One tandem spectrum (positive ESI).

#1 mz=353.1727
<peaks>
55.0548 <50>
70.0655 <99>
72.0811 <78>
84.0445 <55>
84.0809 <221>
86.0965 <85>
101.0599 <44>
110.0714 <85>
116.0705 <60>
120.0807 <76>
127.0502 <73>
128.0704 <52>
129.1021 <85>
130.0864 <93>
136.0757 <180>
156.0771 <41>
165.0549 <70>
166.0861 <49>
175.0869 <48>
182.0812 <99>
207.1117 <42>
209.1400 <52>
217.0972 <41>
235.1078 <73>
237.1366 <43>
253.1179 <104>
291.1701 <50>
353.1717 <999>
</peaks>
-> Small ions: 127.0502 C5H7N2O2+, 120.0807 C8H10N+, 116.0705 C5H10NO2+, 86.0965 C5H12N+, 84.0809 C5H10N+, 84.0445 C4H6NO+, 72.0811 C4H10N+, 70.0655 C4H8N+, 55.0548 C4H7+. Often a marker: 120.0807 (phenylalanine immonium), 86.0965 (leucine or isoleucine immonium), 84.0809 (lysine or pipecolate immonium); isomers are possible. No formula scored well. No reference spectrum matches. tR 28 s.

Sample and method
Source: Mus musculus
Instrument: Q Exactive
Study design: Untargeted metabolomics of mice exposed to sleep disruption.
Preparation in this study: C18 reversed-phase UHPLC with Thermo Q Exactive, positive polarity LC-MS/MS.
Strain: C57BL/6N
Method: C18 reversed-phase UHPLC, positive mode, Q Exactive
Treatment: sleep disruption (group not specified)
Title: ONR MouseStudy
Repository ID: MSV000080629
